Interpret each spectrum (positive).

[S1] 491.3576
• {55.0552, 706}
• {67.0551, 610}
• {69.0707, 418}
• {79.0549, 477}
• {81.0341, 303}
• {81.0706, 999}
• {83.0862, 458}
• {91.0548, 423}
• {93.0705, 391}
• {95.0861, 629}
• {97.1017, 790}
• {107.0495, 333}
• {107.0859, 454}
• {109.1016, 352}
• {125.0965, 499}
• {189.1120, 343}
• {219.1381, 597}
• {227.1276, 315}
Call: Low-mass fragments fit 125.0965 C8H13O+, 109.1016 C8H13+, 107.0859 C8H11+, 107.0495 C7H7O+, 97.1017 C7H13+, 95.0861 C7H11+, 91.0548 C7H7+. CE 27.5.

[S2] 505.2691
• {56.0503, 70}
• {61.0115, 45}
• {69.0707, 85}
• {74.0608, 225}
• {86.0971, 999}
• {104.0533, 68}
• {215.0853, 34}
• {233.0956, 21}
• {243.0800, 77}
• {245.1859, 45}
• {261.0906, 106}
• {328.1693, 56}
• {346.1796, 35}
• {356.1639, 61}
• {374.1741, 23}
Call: Best ion formula, uncertain: C22H41N4O7S+. Estimated probability 0.68. CE 27.5.
Fragment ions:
  56.0503 C3H6N+
  61.0115 C2H5S+
  69.0707 C5H9+
  74.0608 C3H8NO+
  86.0971 C5H12N+
  104.0533 C4H10NS+
  245.1859 C12H25N2O3+
  328.1693 C15H26N3O3S+
  356.1639 C16H26N3O4S+

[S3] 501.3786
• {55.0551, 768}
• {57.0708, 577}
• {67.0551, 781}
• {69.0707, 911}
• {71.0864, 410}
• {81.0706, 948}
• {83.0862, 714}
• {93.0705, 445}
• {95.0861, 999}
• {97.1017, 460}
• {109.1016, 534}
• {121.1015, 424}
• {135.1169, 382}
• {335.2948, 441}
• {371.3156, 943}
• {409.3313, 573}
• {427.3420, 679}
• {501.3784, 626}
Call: Low-mass fragments fit 135.1169 C10H15+, 121.1015 C9H13+, 109.1016 C8H13+, 97.1017 C7H13+, 95.0861 C7H11+, 93.0705 C7H9+. CE 27.5.

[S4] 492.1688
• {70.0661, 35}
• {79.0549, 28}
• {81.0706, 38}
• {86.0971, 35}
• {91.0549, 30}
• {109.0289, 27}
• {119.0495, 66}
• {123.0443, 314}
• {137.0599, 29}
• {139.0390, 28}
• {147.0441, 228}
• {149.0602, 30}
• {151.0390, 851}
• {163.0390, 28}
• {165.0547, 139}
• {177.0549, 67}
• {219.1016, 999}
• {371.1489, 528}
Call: Ranked ion formulas (unconfirmed): C24H30NO8S+ 0.80. If C24H30NO8S+: fragments: 371.1489 C21H23O6+, 219.1016 C13H15O3+, 177.0549 C10H9O3+, 165.0547 C9H9O3+, 151.0390 C8H7O3+, 147.0441 C9H7O2+, 123.0443 C7H7O2+, 119.0495 C8H7O+. CE 27.5.

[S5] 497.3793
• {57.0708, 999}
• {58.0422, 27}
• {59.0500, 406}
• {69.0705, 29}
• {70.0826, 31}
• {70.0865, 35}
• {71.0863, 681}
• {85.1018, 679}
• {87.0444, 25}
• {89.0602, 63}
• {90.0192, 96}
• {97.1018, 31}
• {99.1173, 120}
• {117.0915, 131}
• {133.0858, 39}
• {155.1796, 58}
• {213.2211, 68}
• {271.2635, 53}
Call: Low-mass fragments fit 155.1796 C11H23+, 117.0915 C6H13O2+, 99.1173 C7H15+, 89.0602 C4H9O2+. CE 27.5.

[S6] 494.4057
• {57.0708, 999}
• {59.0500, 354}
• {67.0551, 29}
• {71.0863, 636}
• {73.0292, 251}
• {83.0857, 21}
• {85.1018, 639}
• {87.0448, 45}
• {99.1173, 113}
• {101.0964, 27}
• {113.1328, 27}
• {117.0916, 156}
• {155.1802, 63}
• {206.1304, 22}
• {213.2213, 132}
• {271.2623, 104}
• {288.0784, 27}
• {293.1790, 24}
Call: Ion C26H56NO7+, likely [M+NH4]+ of C26H52O7; structure open. Estimated probability 0.79. CE 27.5.
Fragment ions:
  57.0708 C4H9+
  59.0500 C3H7O+
  71.0863 C5H11+
  73.0292 C3H5O2+
  85.1018 C6H13+
  87.0448 C4H7O2+
  99.1173 C7H15+
  117.0916 C6H13O2+
  155.1802 C11H23+
  213.2213 C14H29O+

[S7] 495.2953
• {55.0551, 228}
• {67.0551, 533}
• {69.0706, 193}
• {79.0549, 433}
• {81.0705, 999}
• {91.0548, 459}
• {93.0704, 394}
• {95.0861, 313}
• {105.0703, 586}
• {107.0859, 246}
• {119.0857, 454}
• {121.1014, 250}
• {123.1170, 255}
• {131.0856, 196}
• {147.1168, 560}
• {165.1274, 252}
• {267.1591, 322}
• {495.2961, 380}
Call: Best ion formula, uncertain: C27H43O8+. Estimated probability 0.83. CE 27.5.
Fragment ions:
  55.0551 C4H7+
  67.0551 C5H7+
  69.0706 C5H9+
  79.0549 C6H7+
  81.0705 C6H9+
  91.0548 C7H7+
  93.0704 C7H9+
  95.0861 C7H11+
  105.0703 C8H9+
  107.0859 C8H11+
  119.0857 C9H11+
  121.1014 C9H13+
  123.1170 C9H15+
  131.0856 C10H11+
  147.1168 C11H15+
  165.1274 C11H17O+
  267.1591 C15H23O4+
  495.2961 C27H43O8+ (precursor)

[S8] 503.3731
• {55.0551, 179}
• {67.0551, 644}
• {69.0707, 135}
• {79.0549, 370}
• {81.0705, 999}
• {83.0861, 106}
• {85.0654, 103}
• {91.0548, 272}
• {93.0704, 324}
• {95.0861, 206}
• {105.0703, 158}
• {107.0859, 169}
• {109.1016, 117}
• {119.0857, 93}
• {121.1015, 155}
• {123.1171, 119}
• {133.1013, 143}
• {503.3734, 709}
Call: Best ion formula, uncertain: C31H51O5+. Estimated probability 0.77. CE 27.5.
Fragment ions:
  55.0551 C4H7+
  67.0551 C5H7+
  69.0707 C5H9+
  79.0549 C6H7+
  81.0705 C6H9+
  83.0861 C6H11+
  85.0654 C5H9O+
  91.0548 C7H7+
  93.0704 C7H9+
  95.0861 C7H11+
  105.0703 C8H9+
  107.0859 C8H11+
  109.1016 C8H13+
  119.0857 C9H11+
  121.1015 C9H13+
  123.1171 C9H15+
  133.1013 C10H13+
  503.3734 C31H51O5+ (precursor)

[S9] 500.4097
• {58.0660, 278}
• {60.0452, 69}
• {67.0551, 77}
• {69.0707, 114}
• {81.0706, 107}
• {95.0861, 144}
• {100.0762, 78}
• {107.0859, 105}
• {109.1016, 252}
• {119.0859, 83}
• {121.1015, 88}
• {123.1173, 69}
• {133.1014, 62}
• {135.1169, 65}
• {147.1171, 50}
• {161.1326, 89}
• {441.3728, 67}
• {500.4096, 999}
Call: Ion C32H54NO3+, likely [M+H]+ of C32H53NO3; structure open. Class: Prenol lipids. Estimated probability 0.72. CE 27.5.
Fragment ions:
  58.0660 C3H8N+
  60.0452 C2H6NO+
  67.0551 C5H7+
  69.0707 C5H9+
  81.0706 C6H9+
  95.0861 C7H11+
  100.0762 C5H10NO+
  107.0859 C8H11+
  109.1016 C8H13+
  119.0859 C9H11+
  121.1015 C9H13+
  123.1173 C9H15+
  133.1014 C10H13+
  135.1169 C10H15+
  147.1171 C11H15+
  161.1326 C12H17+
  441.3728 C30H49O2+
  500.4096 C32H54NO3+ (precursor)

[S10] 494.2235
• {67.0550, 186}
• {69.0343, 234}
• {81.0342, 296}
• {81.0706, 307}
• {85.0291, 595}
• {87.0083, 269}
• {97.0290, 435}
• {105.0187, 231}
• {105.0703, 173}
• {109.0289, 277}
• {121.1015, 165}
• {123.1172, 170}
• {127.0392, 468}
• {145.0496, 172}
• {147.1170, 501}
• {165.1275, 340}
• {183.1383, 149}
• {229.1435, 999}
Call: Ion C21H36NO12+, likely [M+NH4]+ of C21H32O12; structure open. Estimated probability 0.84. CE 27.5.
Fragment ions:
  67.0550 C5H7+
  69.0343 C4H5O+
  81.0342 C5H5O+
  81.0706 C6H9+
  85.0291 C4H5O2+
  87.0083 C3H3O3+
  97.0290 C5H5O2+
  105.0187 C3H5O4+
  105.0703 C8H9+
  109.0289 C6H5O2+
  121.1015 C9H13+
  123.1172 C9H15+
  127.0392 C6H7O3+
  145.0496 C6H9O4+
  147.1170 C11H15+
  165.1275 C11H17O+
  183.1383 C11H19O2+
  229.1435 C12H21O4+

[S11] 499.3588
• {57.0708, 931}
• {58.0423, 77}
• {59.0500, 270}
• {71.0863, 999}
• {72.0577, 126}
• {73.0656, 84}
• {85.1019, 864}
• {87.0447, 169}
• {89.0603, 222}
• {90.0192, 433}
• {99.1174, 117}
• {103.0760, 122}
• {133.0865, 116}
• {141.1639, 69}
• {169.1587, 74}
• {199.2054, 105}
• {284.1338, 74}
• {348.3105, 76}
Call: Low-mass fragments fit 169.1587 C11H21O+, 141.1639 C10H21+, 133.0865 C6H13O3+, 99.1174 C7H15+. CE 27.5.

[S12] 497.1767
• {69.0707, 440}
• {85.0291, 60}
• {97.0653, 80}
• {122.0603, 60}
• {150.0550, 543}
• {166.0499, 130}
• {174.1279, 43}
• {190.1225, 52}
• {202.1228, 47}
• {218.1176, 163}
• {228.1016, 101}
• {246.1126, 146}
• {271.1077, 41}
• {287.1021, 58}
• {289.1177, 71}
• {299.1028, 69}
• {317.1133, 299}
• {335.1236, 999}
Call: Ion C22H29N2O11+, likely [M+H]+ of C22H28N2O11; structure open. Estimated probability 0.71. CE 27.5.
Fragment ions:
  69.0707 C5H9+
  85.0291 C4H5O2+
  97.0653 C6H9O+
  122.0603 C7H8NO+
  150.0550 C8H8NO2+
  166.0499 C8H8NO3+
  174.1279 C12H16N+
  190.1225 C12H16NO+
  202.1228 C13H16NO+
  218.1176 C13H16NO2+
  228.1016 C14H14NO2+
  246.1126 C14H16NO3+
  271.1077 C15H15N2O3+
  287.1021 C15H15N2O4+
  289.1177 C15H17N2O4+
  299.1028 C16H15N2O4+
  317.1133 C16H17N2O5+
  335.1236 C16H19N2O6+

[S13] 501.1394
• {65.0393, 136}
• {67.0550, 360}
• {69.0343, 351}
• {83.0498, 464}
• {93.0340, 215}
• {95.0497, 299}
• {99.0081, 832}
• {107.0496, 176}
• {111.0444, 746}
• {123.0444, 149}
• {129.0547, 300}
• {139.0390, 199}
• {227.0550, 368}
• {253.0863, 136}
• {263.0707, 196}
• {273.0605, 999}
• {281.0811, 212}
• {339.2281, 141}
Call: Best ion formula, uncertain: C25H25O11+. Estimated probability 0.75. CE 27.5.
Fragment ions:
  65.0393 C5H5+
  67.0550 C5H7+
  69.0343 C4H5O+
  83.0498 C5H7O+
  93.0340 C6H5O+
  95.0497 C6H7O+
  99.0081 C4H3O3+
  107.0496 C7H7O+
  111.0444 C6H7O2+
  123.0444 C7H7O2+
  129.0547 C6H9O3+
  139.0390 C7H7O3+
  227.0550 C10H11O6+
  253.0863 C16H13O3+
  263.0707 C17H11O3+
  273.0605 C11H13O8+
  281.0811 C17H13O4+

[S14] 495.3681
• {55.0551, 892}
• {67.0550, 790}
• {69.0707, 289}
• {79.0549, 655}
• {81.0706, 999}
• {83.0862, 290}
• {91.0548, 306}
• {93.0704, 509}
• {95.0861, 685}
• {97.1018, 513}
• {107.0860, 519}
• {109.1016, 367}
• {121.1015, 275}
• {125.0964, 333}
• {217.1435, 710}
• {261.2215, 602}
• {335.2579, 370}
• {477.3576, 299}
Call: Best ion formula, uncertain: C29H51O6+. CE 27.5.
Fragment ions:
  55.0551 C4H7+
  67.0550 C5H7+
  69.0707 C5H9+
  79.0549 C6H7+
  81.0706 C6H9+
  83.0862 C6H11+
  91.0548 C7H7+
  93.0704 C7H9+
  95.0861 C7H11+
  97.1018 C7H13+
  107.0860 C8H11+
  109.1016 C8H13+
  121.1015 C9H13+
  125.0964 C8H13O+
  217.1435 C11H21O4+
  261.2215 C18H29O+
  335.2579 C21H35O3+
  477.3576 C29H49O5+

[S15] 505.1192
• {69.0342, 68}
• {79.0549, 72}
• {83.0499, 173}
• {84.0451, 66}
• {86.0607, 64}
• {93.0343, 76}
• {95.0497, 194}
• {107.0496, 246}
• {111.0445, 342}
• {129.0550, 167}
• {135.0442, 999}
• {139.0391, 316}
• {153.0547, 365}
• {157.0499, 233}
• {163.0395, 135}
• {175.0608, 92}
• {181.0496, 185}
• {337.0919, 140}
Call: Ranked ion formulas (unconfirmed): C20H25O15+ 0.89. If C20H25O15+: fragments: 337.0919 C16H17O8+, 181.0496 C9H9O4+, 175.0608 C7H11O5+, 163.0395 C9H7O3+, 157.0499 C7H9O4+, 153.0547 C8H9O3+, 139.0391 C7H7O3+, 135.0442 C8H7O2+, 129.0550 C6H9O3+, 111.0445 C6H7O2+, 107.0496 C7H7O+, 95.0497 C6H7O+, 93.0343 C6H5O+, 83.0499 C5H7O+, 79.0549 C6H7+, 69.0342 C4H5O+. CE 27.5.

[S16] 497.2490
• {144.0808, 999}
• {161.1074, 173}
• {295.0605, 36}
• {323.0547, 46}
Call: Low-mass fragments fit 161.1074 C10H13N2+, 144.0808 C10H10N+. Ranked ion formulas (unconfirmed): C24H37N2O9+ 0.33. CE 27.5.

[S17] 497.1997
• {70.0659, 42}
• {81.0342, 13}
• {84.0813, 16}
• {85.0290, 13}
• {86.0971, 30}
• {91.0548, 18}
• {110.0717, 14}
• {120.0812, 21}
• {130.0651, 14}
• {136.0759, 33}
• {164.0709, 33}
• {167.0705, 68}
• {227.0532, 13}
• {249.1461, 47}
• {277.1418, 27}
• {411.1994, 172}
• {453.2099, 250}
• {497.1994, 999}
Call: Neutral losses: CO2 to 453.2099, C3H2O3 to 411.1994. Low-mass fragments fit 167.0705 C9H11O3+, 136.0759 C8H10NO+, 130.0651 C9H8N+, 120.0812 C8H10N+, 110.0717 C5H8N3+, 85.0290 C4H5O2+, 84.0813 C5H10N+. CE 27.5.

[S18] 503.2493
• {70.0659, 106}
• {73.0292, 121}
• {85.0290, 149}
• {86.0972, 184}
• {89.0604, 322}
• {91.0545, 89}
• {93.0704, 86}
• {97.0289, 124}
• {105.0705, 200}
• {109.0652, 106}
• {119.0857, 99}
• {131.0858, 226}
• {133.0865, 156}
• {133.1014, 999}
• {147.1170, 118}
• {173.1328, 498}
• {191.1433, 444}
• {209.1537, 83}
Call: Low-mass fragments fit 173.1328 C13H17+, 147.1170 C11H15+, 133.1014 C10H13+, 133.0865 C6H13O3+, 131.0858 C10H11+, 119.0857 C9H11+, 109.0652 C7H9O+, 105.0705 C8H9+, 97.0289 C5H5O2+, 93.0704 C7H9+, 91.0545 C7H7+. CE 27.5.

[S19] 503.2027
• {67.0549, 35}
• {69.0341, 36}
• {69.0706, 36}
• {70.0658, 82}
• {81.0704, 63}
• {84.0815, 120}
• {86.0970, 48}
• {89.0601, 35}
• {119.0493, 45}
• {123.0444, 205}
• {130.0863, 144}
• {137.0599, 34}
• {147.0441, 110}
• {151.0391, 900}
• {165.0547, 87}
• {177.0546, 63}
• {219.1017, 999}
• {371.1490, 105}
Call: Ranked ion formulas (unconfirmed): C25H31N2O9+ 0.51. If C25H31N2O9+: assigned ions: 371.1490 C21H23O6+, 219.1017 C13H15O3+, 177.0546 C10H9O3+, 165.0547 C9H9O3+, 151.0391 C8H7O3+, 147.0441 C9H7O2+, 130.0863 C6H12NO2+, 123.0444 C7H7O2+, 119.0493 C8H7O+, 86.0970 C5H12N+, 84.0815 C5H10N+, 81.0704 C6H9+, 70.0658 C4H8N+. CE 27.5.

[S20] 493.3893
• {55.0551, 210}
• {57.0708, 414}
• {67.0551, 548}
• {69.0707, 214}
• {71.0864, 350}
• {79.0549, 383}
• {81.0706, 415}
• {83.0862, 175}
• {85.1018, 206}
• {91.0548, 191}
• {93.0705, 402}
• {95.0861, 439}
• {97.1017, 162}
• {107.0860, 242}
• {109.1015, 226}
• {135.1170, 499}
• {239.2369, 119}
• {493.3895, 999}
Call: Best ion formula, uncertain: C30H53O5+. Estimated probability 0.69. CE 27.5.
Fragment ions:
  55.0551 C4H7+
  57.0708 C4H9+
  67.0551 C5H7+
  69.0707 C5H9+
  71.0864 C5H11+
  79.0549 C6H7+
  81.0706 C6H9+
  83.0862 C6H11+
  85.1018 C6H13+
  91.0548 C7H7+
  93.0705 C7H9+
  95.0861 C7H11+
  97.1017 C7H13+
  107.0860 C8H11+
  109.1015 C8H13+
  135.1170 C10H15+
  239.2369 C16H31O+
  493.3895 C30H53O5+ (precursor)

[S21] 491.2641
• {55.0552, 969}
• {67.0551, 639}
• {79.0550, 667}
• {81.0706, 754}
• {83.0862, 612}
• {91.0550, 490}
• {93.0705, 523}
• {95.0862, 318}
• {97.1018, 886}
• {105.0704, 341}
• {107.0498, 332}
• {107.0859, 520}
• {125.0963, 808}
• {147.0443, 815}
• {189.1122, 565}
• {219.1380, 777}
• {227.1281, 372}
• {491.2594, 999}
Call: Low-mass fragments fit 125.0963 C8H13O+, 107.0859 C8H11+, 107.0498 C7H7O+, 105.0704 C8H9+, 97.1018 C7H13+. CE 27.5.

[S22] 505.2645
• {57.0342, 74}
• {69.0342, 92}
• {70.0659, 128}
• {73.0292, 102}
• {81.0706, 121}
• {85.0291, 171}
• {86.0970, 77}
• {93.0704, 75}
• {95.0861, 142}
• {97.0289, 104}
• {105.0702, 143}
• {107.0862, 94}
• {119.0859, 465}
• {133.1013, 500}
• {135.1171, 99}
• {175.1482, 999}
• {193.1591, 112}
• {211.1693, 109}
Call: Low-mass fragments fit 135.1171 C10H15+, 133.1013 C10H13+, 119.0859 C9H11+, 105.0702 C8H9+, 97.0289 C5H5O2+, 95.0861 C7H11+, 93.0704 C7H9+, 86.0970 C5H12N+. CE 27.5.

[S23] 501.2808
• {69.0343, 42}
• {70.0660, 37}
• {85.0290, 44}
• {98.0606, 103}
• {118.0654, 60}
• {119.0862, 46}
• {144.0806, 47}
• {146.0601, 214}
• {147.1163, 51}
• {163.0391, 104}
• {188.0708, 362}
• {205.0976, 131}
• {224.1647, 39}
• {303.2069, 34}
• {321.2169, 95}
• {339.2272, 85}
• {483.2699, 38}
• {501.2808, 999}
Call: Neutral losses: H2O to 483.2699, C6H12O6 to 321.2169. Low-mass fragments fit 144.0806 C10H10N+, 119.0862 C9H11+, 118.0654 C8H8N+, 98.0606 C5H8NO+. CE 27.5.

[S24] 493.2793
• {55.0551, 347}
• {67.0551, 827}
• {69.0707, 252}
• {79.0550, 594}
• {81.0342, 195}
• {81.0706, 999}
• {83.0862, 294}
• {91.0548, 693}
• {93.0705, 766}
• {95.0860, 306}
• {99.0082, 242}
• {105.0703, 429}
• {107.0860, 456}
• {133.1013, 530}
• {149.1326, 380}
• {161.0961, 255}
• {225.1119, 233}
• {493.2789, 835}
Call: Low-mass fragments fit 149.1326 C11H17+, 133.1013 C10H13+, 107.0860 C8H11+, 105.0703 C8H9+, 99.0082 C4H3O3+, 95.0860 C7H11+, 93.0705 C7H9+, 91.0548 C7H7+. CE 27.5.

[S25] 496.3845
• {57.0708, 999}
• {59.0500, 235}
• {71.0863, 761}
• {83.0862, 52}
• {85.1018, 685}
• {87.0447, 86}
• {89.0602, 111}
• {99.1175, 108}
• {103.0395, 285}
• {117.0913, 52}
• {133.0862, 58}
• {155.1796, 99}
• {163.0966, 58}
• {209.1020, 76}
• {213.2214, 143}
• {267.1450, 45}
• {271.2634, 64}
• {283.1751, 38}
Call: Best ion formula, uncertain: C25H54NO8+. This spectrum alone may not be enough to confirm it. Estimated probability 0.67. CE 27.5.
Possible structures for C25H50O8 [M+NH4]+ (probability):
  CCCCCCCCCCCCOCCOCCOCCOCCOCCOCC(=O)OC: 0.46
  none of these: 0.54
Fragment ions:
  57.0708 C4H9+
  59.0500 C3H7O+
  71.0863 C5H11+
  83.0862 C6H11+
  85.1018 C6H13+
  87.0447 C4H7O2+
  89.0602 C4H9O2+
  99.1175 C7H15+
  103.0395 C4H7O3+
  117.0913 C6H13O2+
  133.0862 C6H13O3+
  155.1796 C11H23+
  163.0966 C7H15O4+
  209.1020 C8H17O6+
  213.2214 C14H29O+
  267.1450 C11H23O7+
  271.2634 C17H35O2+

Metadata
Study organism: Tamarindus indica
MS platform: Q Exactive
Study: Reference metabolome of Tamarindus indica, several tissues, redundant spectra removed
